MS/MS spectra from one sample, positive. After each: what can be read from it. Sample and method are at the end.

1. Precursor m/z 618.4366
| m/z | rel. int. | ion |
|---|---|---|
| 55.055 | 32 | C4H7+ |
| 67.055 | 32 | C5H7+ |
| 81.071 | 32 | C6H9+ |
| 83.086 | 36 | C6H11+ |
| 95.050 | 38 | C6H7O+ |
| 163.112 | 31 | C11H15O+ |
| 223.133 | 31 | C13H19O3+ |
| 275.201 | 82 | C18H27O2+ |
| 291.195 | 100 | C18H27O3+ |
| 293.211 | 70 | C18H29O3+ |
Result: Likely formula C36H56O7 ([M+NH4]+, ion C36H60NO7+). Collision energy 27.5.

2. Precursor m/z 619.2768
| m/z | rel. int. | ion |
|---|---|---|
| 136.076 | 36 | C8H10NO+ |
| 164.071 | 62 | C9H10NO2+ |
| 279.113 | 50 | C17H15N2O2+ |
| 297.124 | 30 | C17H17N2O3+ |
| 311.139 | 65 | C18H19N2O3+ |
| 313.154 | 34 |  |
| 339.134 | 39 | C19H19N2O4+ |
| 452.218 | 100 | C25H30N3O5+ (C8H9NO3 lost) |
| 460.187 | 33 | C26H26N3O5+ (C7H13NO3 lost) |
| 601.266 | 39 | C33H37N4O7+ (H2O lost) |
Result: Best ion formula, uncertain: C33H39N4O8+. Collision energy 27.5.

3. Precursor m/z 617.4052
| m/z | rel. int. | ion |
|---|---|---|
| 67.055 | 28 | C5H7+ |
| 79.055 | 28 | C6H7+ |
| 81.071 | 46 | C6H9+ |
| 91.055 | 21 | C7H7+ |
| 93.071 | 22 | C7H9+ |
| 95.050 | 29 | C6H7O+ |
| 109.065 | 38 | C7H9O+ |
| 135.081 | 26 | C9H11O+ |
| 273.185 | 41 | C18H25O2+ |
| 291.196 | 100 | C18H27O3+ |
Result: Best ion formula, uncertain: C36H57O8+. Collision energy 27.5.

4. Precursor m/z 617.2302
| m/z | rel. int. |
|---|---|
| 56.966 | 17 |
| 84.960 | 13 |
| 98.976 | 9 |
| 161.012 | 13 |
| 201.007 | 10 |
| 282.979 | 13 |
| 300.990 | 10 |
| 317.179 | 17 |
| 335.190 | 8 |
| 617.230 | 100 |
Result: No confident match or formula. Collision energy 27.5.

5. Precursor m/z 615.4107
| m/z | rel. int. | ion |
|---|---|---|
| 69.071 | 50 | C5H9+ |
| 81.071 | 79 | C6H9+ |
| 93.070 | 42 | C7H9+ |
| 95.086 | 61 | C7H11+ |
| 107.086 | 44 | C8H11+ |
| 109.102 | 34 | C8H13+ |
| 121.101 | 35 | C9H13+ |
| 399.326 | 79 |  |
| 417.336 | 100 | C27H45O3+ (C6H14O7 lost) |
| 435.347 | 37 | C27H47O4+ (C6H12O6 lost) |
Result: Likely formula C33H58O10 ([M+H]+, ion C33H59O10+). Collision energy 27.5.

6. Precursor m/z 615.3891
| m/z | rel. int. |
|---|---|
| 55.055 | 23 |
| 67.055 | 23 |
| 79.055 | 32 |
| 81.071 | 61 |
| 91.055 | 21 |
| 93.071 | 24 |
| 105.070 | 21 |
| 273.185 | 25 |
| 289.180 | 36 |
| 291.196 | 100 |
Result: Formula candidates: C36H55O8+ (84% of fragment height). If right, neutral C36H54O8, [M+H]+. Under C36H55O8+: assigned ions: 291.196 C18H27O3+, 289.180 C18H25O3+, 273.185 C18H25O2+, 105.070 C8H9+, 93.071 C7H9+, 91.055 C7H7+, 81.071 C6H9+, 79.055 C6H7+, 67.055 C5H7+, 55.055 C4H7+. Collision energy 27.5.

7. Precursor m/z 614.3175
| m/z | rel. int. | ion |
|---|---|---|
| 91.055 | 11 | C7H7+ |
| 109.102 | 12 | C8H13+ |
| 119.049 | 17 | C8H7O+ |
| 119.086 | 7 | C9H11+ |
| 121.101 | 9 | C9H13+ |
| 147.044 | 15 | C9H7O2+ |
| 175.039 | 33 | C10H7O3+ |
| 175.148 | 8 | C13H19+ |
| 193.159 | 9 | C13H21O+ |
| 207.065 | 100 | C11H11O4+ |
Result: Tentatively COc1cc(C=CC(=O)OCC2OC(OC3CC(C)C(O)(C=CC(C)O)C(C)(C)C3)C(O)C(O)C2O)cc(OC)c1O or a related isomer (C30H44O12, [M+NH4]+). Collision energy 27.5.
Possible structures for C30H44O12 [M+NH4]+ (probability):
COc1cc(C=CC(=O)OCC2OC(OC3CC(C)C(O)(C=CC(C)O)C(C)(C)C3)C(O)C(O)C2O)cc(OC)c1O, p=0.21
something else, p=0.79

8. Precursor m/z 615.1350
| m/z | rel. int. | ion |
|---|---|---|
| 85.029 | 12 | C4H5O2+ |
| 123.044 | 24 | C7H7O2+ |
| 139.039 | 13 | C7H7O3+ |
| 151.039 | 55 | C8H7O3+ |
| 243.029 | 31 | C13H7O5+ |
| 271.024 | 46 |  |
| 301.049 | 12 |  |
| 357.040 | 34 |  |
| 403.045 | 53 |  |
| 421.056 | 100 | C22H13O9+ (C7H14O6 lost) |
Result: Best ion formula, uncertain: C29H27O15+. Collision energy 27.5.

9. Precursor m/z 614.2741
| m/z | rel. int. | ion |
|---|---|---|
| 76.022 | 46 | C2H6NS+ |
| 81.071 | 43 | C6H9+ |
| 109.065 | 21 | C7H9O+ |
| 162.022 | 23 | C5H8NO3S+ |
| 179.049 | 29 |  |
| 233.059 | 29 | C8H13N2O4S+ |
| 289.180 | 22 | C18H25O3+ |
| 308.091 | 20 | C10H18N3O6S+ |
| 364.194 | 27 | C20H30NO3S+ |
| 467.221 | 100 | C23H35N2O6S+ (C5H9NO4 lost) |
Result: Likely formula C28H43N3O10S ([M+H]+, ion C28H44N3O10S+). Collision energy 27.5.

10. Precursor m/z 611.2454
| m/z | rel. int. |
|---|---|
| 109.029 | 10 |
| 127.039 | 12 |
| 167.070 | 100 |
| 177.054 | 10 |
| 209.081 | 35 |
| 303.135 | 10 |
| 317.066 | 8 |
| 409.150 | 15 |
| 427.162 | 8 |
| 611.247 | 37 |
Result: Low-mass fragments fit 127.039 C6H7O3+, 109.029 C6H5O2+. Formula candidates: C28H39N2O13+ (91% of fragment height). Collision energy 27.5.

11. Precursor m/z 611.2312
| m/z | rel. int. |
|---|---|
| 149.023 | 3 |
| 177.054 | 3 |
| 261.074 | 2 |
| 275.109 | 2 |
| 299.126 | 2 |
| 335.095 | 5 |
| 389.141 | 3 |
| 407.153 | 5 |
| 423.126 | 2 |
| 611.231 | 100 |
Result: Low-mass fragments fit 149.023 C8H5O3+. Often a marker: 149.023 (phthalate); isomers are possible. Collision energy 27.5.

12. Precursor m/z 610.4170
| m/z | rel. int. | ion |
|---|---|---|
| 60.045 | 56 | C2H6NO+ |
| 67.055 | 13 | C5H7+ |
| 81.034 | 11 | C5H5O+ |
| 81.071 | 12 | C6H9+ |
| 95.086 | 18 | C7H11+ |
| 123.081 | 21 | C8H11O+ |
| 140.107 | 72 | C8H14NO+ |
| 412.342 | 25 | C24H46NO4+ (C6H14O7 lost) |
| 430.353 | 100 | C24H48NO5+ (C6H12O6 lost) |
| 448.364 | 56 | C24H50NO6+ (C6H10O5 lost) |
Result: A weak lead: HexCer 24:0;O5, C30H59NO11, [M+H]+. Collision energy 27.5.

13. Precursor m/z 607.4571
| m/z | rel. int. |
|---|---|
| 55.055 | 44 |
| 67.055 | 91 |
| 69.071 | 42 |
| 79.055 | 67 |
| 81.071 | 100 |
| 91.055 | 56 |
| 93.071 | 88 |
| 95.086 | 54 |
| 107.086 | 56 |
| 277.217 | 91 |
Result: Low-mass fragments fit 107.086 C8H11+, 95.086 C7H11+, 93.071 C7H9+, 91.055 C7H7+, 81.071 C6H9+, 79.055 C6H7+. Often a marker: 91.055 (benzyl or tropylium); isomers are possible. Collision energy 27.5.

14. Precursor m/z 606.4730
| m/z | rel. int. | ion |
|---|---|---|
| 56.053 | 29 |  |
| 67.055 | 46 | C5H7+ |
| 79.055 | 60 | C6H7+ |
| 81.071 | 100 | C6H9+ |
| 91.055 | 36 | C7H7+ |
| 108.089 | 35 |  |
| 121.101 | 35 | C9H13+ |
| 275.202 | 78 | C18H27O2+ |
| 293.211 | 44 | C18H29O3+ |
| 330.822 | 31 |  |
Result: Best ion formula, uncertain: C36H64NO6+. Collision energy 27.5.

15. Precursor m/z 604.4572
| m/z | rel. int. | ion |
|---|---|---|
| 55.055 | 34 | C4H7+ |
| 67.055 | 38 | C5H7+ |
| 79.055 | 20 | C6H7+ |
| 81.071 | 48 | C6H9+ |
| 93.070 | 21 | C7H9+ |
| 121.101 | 22 | C9H13+ |
| 273.185 | 22 | C18H25O2+ |
| 291.195 | 100 | C18H27O3+ |
| 292.198 | 33 |  |
| 604.463 | 33 | C36H62NO6+ precursor |
Result: Best ion formula, uncertain: C36H62NO6+. Collision energy 27.5.

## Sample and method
Source given for the study: Macadamia ternifolia
Mass spectrometer: Q Exactive
Project: Reference metabolome of Macadamia ternifolia, several tissues, redundant spectra removed
